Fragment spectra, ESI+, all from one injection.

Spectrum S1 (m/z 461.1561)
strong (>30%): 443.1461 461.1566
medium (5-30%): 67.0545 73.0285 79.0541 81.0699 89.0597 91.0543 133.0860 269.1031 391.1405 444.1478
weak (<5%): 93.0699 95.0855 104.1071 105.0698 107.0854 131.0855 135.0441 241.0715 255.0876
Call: Mass differences fit H2O to 443.1461. Fragments with one fitting formula: 133.0860 C6H13O3+, 91.0543 C7H7+, 89.0597 C4H9O2+, 81.0699 C6H9+, 79.0541 C6H7+, 73.0285 C3H5O2+, 67.0545 C5H7+. tR 180 s.

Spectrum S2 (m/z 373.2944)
strong (>30%): 67.0545 [C5H7+] 69.0702 [C5H9+] 79.0544 [C6H7+] 81.0700 [C6H9+] 85.1012 [C6H13+] 89.0597 91.0542 [C7H7+] 93.0699 [C7H9+] 95.0855 [C7H11+] 107.0856 [C8H11+] 109.1012 [C8H13+] 121.1011 [C9H13+] 263.2362 [C18H31O+]
medium (5-30%): 57.0339 [C3H5O+] 73.0286 [C3H5O2+] 83.0856 [C6H11+] 105.0698 [C8H9+] 111.0805 [C7H11O+] 113.0959 [C7H13O+] 119.0857 [C9H11+] 133.0859 135.1168 [C10H15+]
Call: A weak lead: MG 18:1;O, C21H40O5, [M+H]+. Confidence 0.50. tR 182 s.

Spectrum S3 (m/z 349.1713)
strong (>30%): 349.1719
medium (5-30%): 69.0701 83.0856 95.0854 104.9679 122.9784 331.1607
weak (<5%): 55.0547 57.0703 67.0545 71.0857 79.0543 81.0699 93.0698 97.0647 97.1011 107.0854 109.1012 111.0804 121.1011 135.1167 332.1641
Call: Mass differences fit H2O to 331.1607. Fragments with one fitting formula: 135.1167 C10H15+, 121.1011 C9H13+, 111.0804 C7H11O+, 109.1012 C8H13+, 107.0854 C8H11+, 97.1011 C7H13+, 97.0647 C6H9O+, 95.0854 C7H11+, 93.0698 C7H9+, 83.0856 C6H11+, 81.0699 C6H9+, 79.0543 C6H7+, 71.0857 C5H11+, 69.0701 C5H9+, 67.0545 C5H7+, 57.0703 C4H9+, 55.0547 C4H7+. tR 185 s.

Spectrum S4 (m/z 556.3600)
strong (>30%): 104.1070 [C5H14NO+]
medium (5-30%): 86.0965 [C5H12N+] 104.0706 [C4H10NO2+] 184.0733 [C5H15NO4P+] 556.3599 [precursor]
weak (<5%): 60.0812 [C3H10N+] 124.9996 398.2319 438.2610
Call: A weak lead: LPC 18:0;O2, C26H54NO9P, [M+H]+. Confidence 0.73. tR 187 s.

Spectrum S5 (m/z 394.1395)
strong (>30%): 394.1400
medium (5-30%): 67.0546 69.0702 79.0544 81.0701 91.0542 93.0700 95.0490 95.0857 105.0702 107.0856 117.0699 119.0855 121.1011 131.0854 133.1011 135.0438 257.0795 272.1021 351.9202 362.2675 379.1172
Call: Tentative formulas, best first: C21H20N3O5+, score 0.50. Top candidate: [M+H]+ of C21H19N3O5. If C21H20N3O5+: peaks explained: 272.1021 C14H14N3O3+, 135.0438 C8H7O2+, 133.1011 C10H13+, 131.0854 C10H11+, 121.1011 C9H13+, 119.0855 C9H11+, 117.0699 C9H9+, 107.0856 C8H11+, 105.0702 C8H9+, 95.0857 C7H11+, 95.0490 C6H7O+, 93.0700 C7H9+, 91.0542 C7H7+, 81.0701 C6H9+, 79.0544 C6H7+, 69.0702 C5H9+, 67.0546 C5H7+. tR 189 s.

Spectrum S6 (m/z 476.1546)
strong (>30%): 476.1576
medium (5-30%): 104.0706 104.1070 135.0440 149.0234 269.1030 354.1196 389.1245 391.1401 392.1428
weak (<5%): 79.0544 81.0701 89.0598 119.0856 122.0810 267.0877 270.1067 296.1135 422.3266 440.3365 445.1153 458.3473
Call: Fragments with one fitting formula: 122.0810 C4H12NO3+, 119.0856 C9H11+, 104.1070 C5H14NO+, 104.0706 C4H10NO2+, 89.0598 C4H9O2+, 81.0701 C6H9+, 79.0544 C6H7+. Often a marker: 104.1070 (choline); isomers are possible. tR 190 s.

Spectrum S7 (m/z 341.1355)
strong (>30%): 220.0829 [C9H10N5O2+] 257.1030 [C13H13N4O2+] 341.1357 [precursor]
medium (5-30%): 67.0546 [C5H7+] 79.0544 [C6H7+] 91.0542 [C7H7+] 135.0664 [C6H7N4+]
weak (<5%): 81.0701 [C6H9+] 93.0699 [C7H9+] 95.0855 105.0699 [C8H9+] 117.0698 [C9H9+] 119.0856 131.0854 [C10H11+] 135.0445 [C8H7O2+] 219.0987 [C9H11N6O+] 258.1063
Call: Tentative composition C16H17N6O3+. Confidence 0.74. tR 190 s.
Possible structures for C16H16N6O3 [M+H]+ (probability): clathridimine, CN1C(=N)NC(=Nc2nc(Cc3ccc4c(c3)OCO4)cn2C)C1=O, p=0.23 | Cc1noc(CNc2ncc(Cc3ccc4c(c3)OCO4)c(N)n2)n1 (in silico), p=0.05 | something else, p=0.72

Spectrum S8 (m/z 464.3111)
strong (>30%): 464.3111 [precursor]
medium (5-30%): 67.0545 [C5H7+] 74.0716 79.0541 [C6H7+] 81.0700 [C6H9+] 91.0540 [C7H7+] 93.0697 [C7H9+] 95.0853 [C7H11+] 104.1068 [C5H14NO+] 105.0697 [C8H9+] 116.1068 [C6H14NO+] 288.1703 [C16H22N3O2+] 372.2643 [C22H34N3O2+] 390.2757 [C22H36N3O3+]
weak (<5%): 97.0645 [C6H9O+] 107.0851 [C8H11+] 117.0699 [C9H9+] 131.0849 [C10H11+] 143.0856 [C11H11+] 234.1232 [C12H16N3O2+] 244.1090 257.1023
Call: Tentative composition C25H42N3O5+. Confidence 0.59. tR 191 s.

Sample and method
Source given for the study: environmental samples
Acquired on: Q Exactive
Study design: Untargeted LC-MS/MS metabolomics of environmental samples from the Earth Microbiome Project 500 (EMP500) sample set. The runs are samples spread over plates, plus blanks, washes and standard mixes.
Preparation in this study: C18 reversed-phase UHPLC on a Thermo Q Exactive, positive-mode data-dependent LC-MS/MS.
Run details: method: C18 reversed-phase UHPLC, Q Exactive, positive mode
Project: EMP 500 Metabolomics
